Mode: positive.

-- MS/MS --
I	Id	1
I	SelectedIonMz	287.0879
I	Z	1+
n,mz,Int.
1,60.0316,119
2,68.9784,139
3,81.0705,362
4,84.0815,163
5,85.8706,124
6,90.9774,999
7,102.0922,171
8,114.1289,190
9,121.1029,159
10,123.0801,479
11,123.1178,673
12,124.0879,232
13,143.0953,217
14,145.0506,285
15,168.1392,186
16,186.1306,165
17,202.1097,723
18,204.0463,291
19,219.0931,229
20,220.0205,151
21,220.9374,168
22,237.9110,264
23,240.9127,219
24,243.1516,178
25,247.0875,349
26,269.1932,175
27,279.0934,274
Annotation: Low-mass fragments fit 102.0922 C5H12NO+, 84.0815 C5H10N+, 81.0705 C6H9+. RT = 146 s

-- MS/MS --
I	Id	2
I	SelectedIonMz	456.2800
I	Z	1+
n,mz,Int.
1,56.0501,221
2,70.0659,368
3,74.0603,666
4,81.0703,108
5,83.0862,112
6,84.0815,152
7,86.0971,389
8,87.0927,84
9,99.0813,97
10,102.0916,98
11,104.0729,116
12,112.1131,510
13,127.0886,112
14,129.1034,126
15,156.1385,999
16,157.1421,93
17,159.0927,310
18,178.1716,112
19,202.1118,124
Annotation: Low-mass fragments fit 156.1385 C9H18NO+, 102.0916 C5H12NO+, 99.0813 C6H11O+, 86.0971 C5H12N+, 84.0815 C5H10N+, 83.0862 C6H11+, 81.0703 C6H9+, 74.0603 C3H8NO+, 70.0659 C4H8N+, 56.0501 C3H6N+. RT = 156 s

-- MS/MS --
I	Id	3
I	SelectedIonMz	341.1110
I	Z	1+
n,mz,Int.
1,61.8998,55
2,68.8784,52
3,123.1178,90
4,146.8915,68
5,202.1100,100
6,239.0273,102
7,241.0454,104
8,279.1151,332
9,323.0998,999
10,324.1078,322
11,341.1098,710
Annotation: Tentative composition C16H18N2NaO5+. This ion alone may not settle the call. RT = 165 s.
Assigned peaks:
  202.1100 C12H14N2O+•
  323.0998 C16H16N2NaO4+ (loss of H2O)
  324.1078 C16H17N2NaO4+•
  341.1098 precursor

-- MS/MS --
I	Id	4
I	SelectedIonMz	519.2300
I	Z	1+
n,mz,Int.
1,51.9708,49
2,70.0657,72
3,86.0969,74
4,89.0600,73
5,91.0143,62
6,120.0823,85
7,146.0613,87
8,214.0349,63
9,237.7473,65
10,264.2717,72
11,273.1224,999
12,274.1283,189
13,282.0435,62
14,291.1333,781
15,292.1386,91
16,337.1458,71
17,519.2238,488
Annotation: Low-mass fragments fit 89.0600 C4H9O2+, 86.0969 C5H12N+, 70.0657 C4H8N+. RT = 169 s

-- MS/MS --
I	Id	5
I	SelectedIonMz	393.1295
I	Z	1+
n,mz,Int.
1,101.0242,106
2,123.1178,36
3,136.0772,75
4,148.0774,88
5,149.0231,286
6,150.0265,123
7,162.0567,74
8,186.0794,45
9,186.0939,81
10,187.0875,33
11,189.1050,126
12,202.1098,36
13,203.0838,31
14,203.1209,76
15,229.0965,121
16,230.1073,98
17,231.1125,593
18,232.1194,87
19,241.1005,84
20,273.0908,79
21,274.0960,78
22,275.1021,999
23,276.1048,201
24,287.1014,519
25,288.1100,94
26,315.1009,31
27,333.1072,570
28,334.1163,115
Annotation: Losses from the precursor: C2H4O2 to 333.1072. Low-mass fragments fit 101.0242 C4H5O3+. RT = 171 s

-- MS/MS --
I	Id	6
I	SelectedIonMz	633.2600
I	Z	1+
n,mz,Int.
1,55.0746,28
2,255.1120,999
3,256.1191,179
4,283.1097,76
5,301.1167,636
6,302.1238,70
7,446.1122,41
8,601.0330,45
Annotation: Tentative formulas, best first: C26H41N4O14+ 0.18. RT = 172 s

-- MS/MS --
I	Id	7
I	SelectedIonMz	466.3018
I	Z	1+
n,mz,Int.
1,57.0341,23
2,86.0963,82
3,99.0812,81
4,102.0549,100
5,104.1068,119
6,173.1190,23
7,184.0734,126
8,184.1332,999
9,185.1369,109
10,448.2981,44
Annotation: Tentative formulas, best first: C22H44NO9+ 0.42. Low-mass fragments fit 104.1068 C5H14NO+, 102.0549 C4H8NO2+, 99.0812 C6H11O+, 86.0963 C5H12N+. RT = 172 s

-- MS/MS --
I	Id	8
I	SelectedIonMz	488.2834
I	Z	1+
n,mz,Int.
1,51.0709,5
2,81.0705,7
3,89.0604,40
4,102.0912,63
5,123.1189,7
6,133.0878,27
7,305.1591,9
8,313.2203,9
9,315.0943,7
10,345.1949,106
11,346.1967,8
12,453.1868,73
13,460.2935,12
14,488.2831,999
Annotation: Low-mass fragments fit 89.0604 C4H9O2+, 81.0705 C6H9+. RT = 175 s

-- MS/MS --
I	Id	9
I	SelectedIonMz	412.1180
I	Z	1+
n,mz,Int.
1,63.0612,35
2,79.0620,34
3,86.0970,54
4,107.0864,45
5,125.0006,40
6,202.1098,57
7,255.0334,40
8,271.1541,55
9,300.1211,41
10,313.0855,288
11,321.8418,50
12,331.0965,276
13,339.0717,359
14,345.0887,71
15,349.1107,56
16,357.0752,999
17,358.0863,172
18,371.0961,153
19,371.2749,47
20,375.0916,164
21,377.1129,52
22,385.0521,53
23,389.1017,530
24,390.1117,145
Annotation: Losses from the precursor: 3 H2O to 358.0863. Low-mass fragments fit 86.0970 C5H12N+. RT = 176 s

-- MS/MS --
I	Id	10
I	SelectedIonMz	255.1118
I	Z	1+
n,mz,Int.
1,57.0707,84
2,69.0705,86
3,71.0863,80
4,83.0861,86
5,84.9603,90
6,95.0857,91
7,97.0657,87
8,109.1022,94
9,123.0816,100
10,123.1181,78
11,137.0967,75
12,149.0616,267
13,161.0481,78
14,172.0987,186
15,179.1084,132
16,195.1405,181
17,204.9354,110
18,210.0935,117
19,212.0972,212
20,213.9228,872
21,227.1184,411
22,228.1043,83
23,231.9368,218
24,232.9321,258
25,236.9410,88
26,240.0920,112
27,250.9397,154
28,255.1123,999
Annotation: Low-mass fragments fit 137.0967 C9H13O+, 97.0657 C6H9O+, 95.0857 C7H11+, 83.0861 C6H11+, 71.0863 C5H11+, 69.0705 C5H9+, 57.0707 C4H9+. RT = 179 s

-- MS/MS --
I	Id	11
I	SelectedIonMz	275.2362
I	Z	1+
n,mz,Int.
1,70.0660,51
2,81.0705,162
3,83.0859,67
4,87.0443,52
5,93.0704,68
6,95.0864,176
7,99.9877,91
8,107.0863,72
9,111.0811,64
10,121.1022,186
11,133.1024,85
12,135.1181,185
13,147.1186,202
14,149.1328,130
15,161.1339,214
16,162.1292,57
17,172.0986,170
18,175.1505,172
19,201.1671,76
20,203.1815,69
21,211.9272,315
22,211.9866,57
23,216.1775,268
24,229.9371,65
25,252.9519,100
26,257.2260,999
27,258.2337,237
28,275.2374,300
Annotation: Likely formula C19H30O ([M+H]+, ion C19H31O+). RT = 190 s

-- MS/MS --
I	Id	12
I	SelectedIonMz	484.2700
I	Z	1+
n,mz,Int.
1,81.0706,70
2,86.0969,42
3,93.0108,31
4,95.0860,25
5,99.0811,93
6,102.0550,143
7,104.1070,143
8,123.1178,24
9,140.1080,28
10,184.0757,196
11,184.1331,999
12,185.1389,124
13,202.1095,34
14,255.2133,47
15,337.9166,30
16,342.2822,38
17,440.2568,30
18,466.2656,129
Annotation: Low-mass fragments fit 104.1070 C5H14NO+, 102.0550 C4H8NO2+, 99.0811 C6H11O+, 81.0706 C6H9+. RT = 213 s

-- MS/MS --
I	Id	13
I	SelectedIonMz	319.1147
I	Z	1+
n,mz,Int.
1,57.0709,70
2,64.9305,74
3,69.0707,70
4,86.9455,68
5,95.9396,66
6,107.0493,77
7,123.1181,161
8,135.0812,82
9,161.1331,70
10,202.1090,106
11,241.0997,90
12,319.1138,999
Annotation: Tentative composition C15H20NaO6+. This ion alone may not settle the call. RT = 215 s

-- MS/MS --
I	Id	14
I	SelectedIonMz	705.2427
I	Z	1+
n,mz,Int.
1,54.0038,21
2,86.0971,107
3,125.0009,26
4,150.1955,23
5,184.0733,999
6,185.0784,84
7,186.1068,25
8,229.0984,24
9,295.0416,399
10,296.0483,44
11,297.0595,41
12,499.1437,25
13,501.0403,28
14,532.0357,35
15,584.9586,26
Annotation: Low-mass fragments fit 86.0971 C5H12N+. RT = 219 s

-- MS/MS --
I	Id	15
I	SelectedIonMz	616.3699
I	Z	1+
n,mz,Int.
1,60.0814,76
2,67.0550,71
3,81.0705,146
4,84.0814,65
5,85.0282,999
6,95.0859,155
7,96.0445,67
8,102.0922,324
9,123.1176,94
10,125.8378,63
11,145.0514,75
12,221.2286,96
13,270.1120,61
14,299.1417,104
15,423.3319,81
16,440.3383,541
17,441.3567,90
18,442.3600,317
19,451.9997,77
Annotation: Tentative formulas, best first: C31H54NO11+ 0.44. Losses from the precursor: C6H8O6 to 440.3383. Low-mass fragments fit 123.1176 C9H15+, 102.0922 C5H12NO+, 96.0445 C5H6NO+, 95.0859 C7H11+, 85.0282 C4H5O2+, 84.0814 C5H10N+, 81.0705 C6H9+, 67.0550 C5H7+, 60.0814 C3H10N+. RT = 222 s

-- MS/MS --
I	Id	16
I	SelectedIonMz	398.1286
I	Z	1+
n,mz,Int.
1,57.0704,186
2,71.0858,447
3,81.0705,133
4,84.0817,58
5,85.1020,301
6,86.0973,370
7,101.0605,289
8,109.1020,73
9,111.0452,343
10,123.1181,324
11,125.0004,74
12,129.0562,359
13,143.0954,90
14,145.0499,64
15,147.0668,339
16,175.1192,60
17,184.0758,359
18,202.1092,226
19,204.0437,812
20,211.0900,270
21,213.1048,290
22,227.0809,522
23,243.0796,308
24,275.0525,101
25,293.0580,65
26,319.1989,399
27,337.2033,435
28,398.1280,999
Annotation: Low-mass fragments fit 109.1020 C8H13+, 101.0605 C5H9O2+, 86.0973 C5H12N+, 85.1020 C6H13+, 81.0705 C6H9+, 71.0858 C5H11+, 57.0704 C4H9+. RT = 224 s

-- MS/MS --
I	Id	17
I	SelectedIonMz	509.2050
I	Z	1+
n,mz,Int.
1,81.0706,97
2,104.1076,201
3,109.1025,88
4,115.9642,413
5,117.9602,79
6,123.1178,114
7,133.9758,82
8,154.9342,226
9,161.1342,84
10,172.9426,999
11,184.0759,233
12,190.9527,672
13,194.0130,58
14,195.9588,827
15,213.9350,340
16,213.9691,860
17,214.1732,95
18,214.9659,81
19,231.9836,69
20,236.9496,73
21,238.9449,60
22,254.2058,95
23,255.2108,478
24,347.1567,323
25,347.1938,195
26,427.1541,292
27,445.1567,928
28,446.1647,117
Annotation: Low-mass fragments fit 104.1076 C5H14NO+, 81.0706 C6H9+. RT = 236 s

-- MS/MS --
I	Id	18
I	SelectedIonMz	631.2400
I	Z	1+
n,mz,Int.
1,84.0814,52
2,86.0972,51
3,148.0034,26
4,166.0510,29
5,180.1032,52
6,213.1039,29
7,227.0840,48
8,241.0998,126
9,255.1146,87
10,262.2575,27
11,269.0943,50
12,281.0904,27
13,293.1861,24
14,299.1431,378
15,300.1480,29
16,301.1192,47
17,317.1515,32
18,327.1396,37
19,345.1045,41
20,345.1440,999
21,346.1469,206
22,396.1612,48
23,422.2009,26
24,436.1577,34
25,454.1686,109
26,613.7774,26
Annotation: Low-mass fragments fit 86.0972 C5H12N+, 84.0814 C5H10N+. RT = 243 s

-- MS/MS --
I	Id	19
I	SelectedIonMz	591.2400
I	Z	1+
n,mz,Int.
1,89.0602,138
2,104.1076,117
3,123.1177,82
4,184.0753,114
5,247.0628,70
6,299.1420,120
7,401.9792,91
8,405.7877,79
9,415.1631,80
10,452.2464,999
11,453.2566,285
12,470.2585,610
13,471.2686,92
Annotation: Low-mass fragments fit 123.1177 C9H15+, 104.1076 C5H14NO+, 89.0602 C4H9O2+. RT = 246 s

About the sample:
Sample origin: Homo sapiens
MS platform: Q Exactive
Study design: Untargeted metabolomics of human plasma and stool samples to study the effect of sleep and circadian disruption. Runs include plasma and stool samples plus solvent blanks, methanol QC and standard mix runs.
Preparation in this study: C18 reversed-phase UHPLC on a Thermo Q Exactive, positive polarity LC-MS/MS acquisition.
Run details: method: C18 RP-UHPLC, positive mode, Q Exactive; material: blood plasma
Project: ONR HumanStudy
Repository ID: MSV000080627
